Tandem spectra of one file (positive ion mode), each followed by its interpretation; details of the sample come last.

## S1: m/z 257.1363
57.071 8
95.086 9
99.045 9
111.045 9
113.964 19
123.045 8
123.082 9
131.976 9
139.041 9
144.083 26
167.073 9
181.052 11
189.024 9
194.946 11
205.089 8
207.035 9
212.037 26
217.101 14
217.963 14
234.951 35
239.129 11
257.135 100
Low-mass fragments fit 95.086 C7H11+, 57.071 C4H9+. Formula: undetermined. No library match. Observed at 75 s.

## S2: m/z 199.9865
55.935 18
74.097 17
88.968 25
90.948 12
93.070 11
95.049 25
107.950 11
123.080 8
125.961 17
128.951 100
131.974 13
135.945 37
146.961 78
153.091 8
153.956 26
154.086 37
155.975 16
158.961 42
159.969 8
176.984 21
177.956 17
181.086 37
Probably not a sample metabolite as such: iron adduct ion, FeC5H8N2O3+. This scan alone may not settle the call. (p = 0.94). Observed at 67 s.

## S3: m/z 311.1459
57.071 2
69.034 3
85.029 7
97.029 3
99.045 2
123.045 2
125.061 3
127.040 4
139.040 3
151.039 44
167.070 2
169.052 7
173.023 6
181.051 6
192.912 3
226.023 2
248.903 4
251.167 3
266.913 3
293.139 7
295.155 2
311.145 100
Best ion formula, uncertain: C14H24NaO6+. (p = 0.63). Observed at 83 s.
Assigned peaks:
- 57.071 C4H9+
- 69.034 C4H5O+
- 85.029 C4H5O2+
- 97.029 C5H5O2+
- 99.045 C5H7O2+
- 123.045 C7H7O2+
- 151.039 C8H7O3+
- 167.070 C9H11O3+
- 311.145 C14H24NaO6+ precursor

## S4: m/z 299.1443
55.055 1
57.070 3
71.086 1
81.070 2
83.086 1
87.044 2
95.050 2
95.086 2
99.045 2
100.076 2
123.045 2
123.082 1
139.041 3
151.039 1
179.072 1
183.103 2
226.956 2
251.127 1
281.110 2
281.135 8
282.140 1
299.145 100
Losses from the precursor: H2O to 281.135. Low-mass fragments fit 123.045 C7H7O2+, 100.076 C5H10NO+, 99.045 C5H7O2+, 95.086 C7H11+, 95.050 C6H7O+, 87.044 C4H7O2+, 83.086 C6H11+, 81.070 C6H9+, 71.086 C5H11+, 57.070 C4H9+, 55.055 C4H7+. Formula: undetermined. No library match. Observed at 67 s.

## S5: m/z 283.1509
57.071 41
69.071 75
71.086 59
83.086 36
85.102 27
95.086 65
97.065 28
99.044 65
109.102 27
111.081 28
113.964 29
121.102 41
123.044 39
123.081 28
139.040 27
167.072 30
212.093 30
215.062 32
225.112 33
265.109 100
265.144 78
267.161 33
Low-mass fragments fit 111.081 C7H11O+, 109.102 C8H13+, 99.044 C5H7O2+, 95.086 C7H11+, 85.102 C6H13+, 83.086 C6H11+, 71.086 C5H11+, 69.071 C5H9+, 57.071 C4H9+. Formula: undetermined. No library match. Observed at 66 s.

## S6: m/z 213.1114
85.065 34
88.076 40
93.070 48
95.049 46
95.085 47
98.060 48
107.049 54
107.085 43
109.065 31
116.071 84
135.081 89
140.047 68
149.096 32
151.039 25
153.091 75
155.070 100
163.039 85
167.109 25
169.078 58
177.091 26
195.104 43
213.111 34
The ion is C11H17O4+. This scan alone may not settle the call. (p = 0.93). Observed at 88 s.
Assigned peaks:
- 85.065 C5H9O+
- 93.070 C7H9+
- 95.049 C6H7O+
- 95.085 C7H11+
- 107.049 C7H7O+
- 107.085 C8H11+
- 109.065 C7H9O+
- 135.081 C9H11O+ (C2H6O3 lost)
- 140.047 C7H8O3+•
- 149.096 C10H13O+ (CH2O2 + H2O lost)
- 151.039 C8H7O3+ (C3H10O lost)
- 153.091 C9H13O2+ (C2H4O2 lost)
- 155.070 C8H11O3+ (C3H6O lost)
- 177.091 C11H13O2+ (2 H2O lost)
- 213.111 C11H17O4+ precursor

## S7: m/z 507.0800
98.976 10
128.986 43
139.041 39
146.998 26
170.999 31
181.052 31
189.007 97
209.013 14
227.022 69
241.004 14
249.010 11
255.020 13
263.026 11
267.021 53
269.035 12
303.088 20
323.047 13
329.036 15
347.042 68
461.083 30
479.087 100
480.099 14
Likely metal adduct ion. (p = 0.75). Observed at 80 s.

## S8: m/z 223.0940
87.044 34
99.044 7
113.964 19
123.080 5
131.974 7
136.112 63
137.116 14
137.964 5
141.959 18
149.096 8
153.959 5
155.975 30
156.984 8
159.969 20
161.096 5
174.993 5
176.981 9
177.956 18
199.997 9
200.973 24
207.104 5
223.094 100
Likely formula C10H16O4 ([M+Na]+, ion C10H16NaO4+). Observed at 89 s.

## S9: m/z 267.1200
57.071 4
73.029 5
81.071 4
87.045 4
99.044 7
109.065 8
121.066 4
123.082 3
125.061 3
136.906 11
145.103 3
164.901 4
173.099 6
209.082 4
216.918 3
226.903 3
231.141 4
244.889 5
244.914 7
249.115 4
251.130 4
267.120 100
Best ion formula, uncertain: C12H20NaO5+. This spectrum alone may not be enough to confirm it. Observed at 90 s.

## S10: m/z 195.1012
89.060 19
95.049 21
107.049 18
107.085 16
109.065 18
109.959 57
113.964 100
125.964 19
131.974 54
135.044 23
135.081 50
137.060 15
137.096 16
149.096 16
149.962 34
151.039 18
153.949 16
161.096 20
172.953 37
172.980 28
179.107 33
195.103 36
Likely formula C11H14O3 ([M+H]+, ion C11H15O3+). Much of the strong signal is not assigned to this ion. Observed at 89 s.

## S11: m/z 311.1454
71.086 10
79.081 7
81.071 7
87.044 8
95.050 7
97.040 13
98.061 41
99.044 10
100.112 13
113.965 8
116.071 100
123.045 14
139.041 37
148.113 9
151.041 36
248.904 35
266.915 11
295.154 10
Low-mass fragments fit 123.045 C7H7O2+, 116.071 C5H10NO2+, 100.112 C6H14N+, 99.044 C5H7O2+, 98.061 C5H8NO+, 97.040 C4H5N2O+, 95.050 C6H7O+, 87.044 C4H7O2+, 81.071 C6H9+, 71.086 C5H11+. Formula: undetermined. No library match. Observed at 68 s.

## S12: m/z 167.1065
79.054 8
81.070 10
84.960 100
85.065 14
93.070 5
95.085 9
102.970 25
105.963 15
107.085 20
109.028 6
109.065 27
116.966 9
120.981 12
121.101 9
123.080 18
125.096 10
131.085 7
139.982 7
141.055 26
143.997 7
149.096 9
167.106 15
Likely formula C10H14O2 ([M+H]+, ion C10H15O2+). Much of the strong signal is not assigned to this ion. Observed at 71 s.

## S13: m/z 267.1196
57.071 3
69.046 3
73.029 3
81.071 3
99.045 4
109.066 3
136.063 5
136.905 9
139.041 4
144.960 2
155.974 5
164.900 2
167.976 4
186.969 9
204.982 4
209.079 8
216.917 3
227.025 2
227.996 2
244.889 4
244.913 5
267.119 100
Best ion formula, uncertain: C12H20NaO5+. This scan alone may not settle the call. Observed at 77 s.

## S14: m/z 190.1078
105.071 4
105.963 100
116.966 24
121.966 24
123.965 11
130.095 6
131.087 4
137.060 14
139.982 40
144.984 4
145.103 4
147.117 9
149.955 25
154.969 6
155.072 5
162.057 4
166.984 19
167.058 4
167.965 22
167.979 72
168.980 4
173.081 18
Likely formula C8H12O4 ([M+NH4]+, ion C8H16NO4+). Much of the strong signal is not assigned to this ion. Observed at 70 s.

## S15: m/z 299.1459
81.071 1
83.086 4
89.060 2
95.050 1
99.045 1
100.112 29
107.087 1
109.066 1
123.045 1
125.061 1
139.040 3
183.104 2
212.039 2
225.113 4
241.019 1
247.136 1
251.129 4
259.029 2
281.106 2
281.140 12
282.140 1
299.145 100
Best ion formula, uncertain: C13H24NaO6+. This scan alone may not settle the call. Observed at 77 s.

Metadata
Sample origin: Homo sapiens
Mass spectrometer: Q Exactive
Preparation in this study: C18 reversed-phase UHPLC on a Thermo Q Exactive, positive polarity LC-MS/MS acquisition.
Material: feces
Method: C18 RP-UHPLC, positive mode, Q Exactive
Study: ONR HumanStudy
Keywords: Sleep
